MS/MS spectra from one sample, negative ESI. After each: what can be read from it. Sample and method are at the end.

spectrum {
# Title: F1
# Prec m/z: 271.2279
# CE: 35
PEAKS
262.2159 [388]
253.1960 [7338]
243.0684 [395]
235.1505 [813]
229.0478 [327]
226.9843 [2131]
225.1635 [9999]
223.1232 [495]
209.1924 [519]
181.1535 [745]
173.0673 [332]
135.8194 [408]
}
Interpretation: Tentative composition C16H31O3-. Much of the strong signal is not assigned to this ion. Observed at 5415 s.

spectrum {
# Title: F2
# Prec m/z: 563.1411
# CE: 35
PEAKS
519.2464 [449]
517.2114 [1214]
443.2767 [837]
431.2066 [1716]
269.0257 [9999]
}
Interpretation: The ion is C26H27O14-. This scan alone may not settle the call. Confidence 0.97. The spectrum may be mixed. Observed at 5421 s.

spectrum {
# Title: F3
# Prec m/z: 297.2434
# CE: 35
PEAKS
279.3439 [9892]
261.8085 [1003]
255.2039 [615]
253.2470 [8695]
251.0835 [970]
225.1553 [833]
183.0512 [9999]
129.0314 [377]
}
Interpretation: Tentative composition C18H33O3-. Much of the strong signal is not assigned to this ion. Observed at 5436 s.

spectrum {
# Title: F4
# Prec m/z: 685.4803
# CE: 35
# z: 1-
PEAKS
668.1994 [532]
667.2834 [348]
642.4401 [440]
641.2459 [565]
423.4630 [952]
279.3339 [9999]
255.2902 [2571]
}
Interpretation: Tentative composition C38H70O8P-. This scan alone may not settle the call. Much of the strong signal is not assigned to this ion. Observed at 5438 s.

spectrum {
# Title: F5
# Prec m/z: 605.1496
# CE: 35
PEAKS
563.2228 [6601]
561.3719 [426]
558.2095 [723]
545.3442 [4480]
473.1807 [2328] [C25H29O9- (loss of C3O6)]
269.0406 [9999]
}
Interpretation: Tentative composition C28H29O15-. This scan alone may not settle the call. Confidence 0.83. Observed at 5438 s.

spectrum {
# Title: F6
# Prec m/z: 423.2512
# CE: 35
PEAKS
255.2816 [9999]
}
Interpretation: Tentative composition C20H40O7P-. Another ion of the same compound would help confirm this. Observed at 5441 s.

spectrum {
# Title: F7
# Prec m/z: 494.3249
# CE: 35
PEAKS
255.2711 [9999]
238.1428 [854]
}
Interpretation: Tentative composition C24H49NO7P-. The spectrum may be mixed. Observed at 5470 s.

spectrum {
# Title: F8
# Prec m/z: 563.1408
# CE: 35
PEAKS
545.5274 [433]
517.0984 [436] [C24H21O13- (loss of C2H6O)]
443.2715 [799]
431.2229 [1882]
269.0502 [9999] [C8H13O10-]
}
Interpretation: Likely formula C26H28O14 ([M-H]-, ion C26H27O14-). Confidence 0.78. The spectrum may be mixed. Observed at 5474 s.
Possible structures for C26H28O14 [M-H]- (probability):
30% Apiin, O=c1cc(-c2ccc(O)cc2)oc2cc(OC3OC(CO)C(O)C(O)C3OC3OCC(O)(CO)C3O)cc(O)c12
4% O=c1cc(-c2ccc(O)cc2)oc2cc(OC3OC(CO)C(OC4OCC(O)(CO)C4O)C(O)C3O)cc(O)c12
4% O=c1cc(-c2ccc(OC3OC(CO)C(OC4OC(CO)C(O)C4O)C(O)C3O)cc2)oc2cc(O)cc(O)c12
4% lucidin 3-O-beta-primveroside, O=C1c2ccccc2C(=O)c2c1cc(OC1OC(COC3OCC(O)C(O)C3O)C(O)C(O)C1O)c(CO)c2O
3% O=c1cc(-c2ccc(O)cc2)oc2cc(OC3OC(CO)C(O)C(O)C3OC3OCC(O)C(O)C3O)cc(O)c12
55% other

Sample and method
Listed for the study as a whole: Petroselinum crispum, blank sample
Instrument: LTQ-FT (Thermo Fisher Scientific)
Sample metadata: organism: Petroselinum crispum; cultivar: Paramount; treatment: cultivation shelf grown, 15N labeled
Title: LC-MS analysis of parsley
Repository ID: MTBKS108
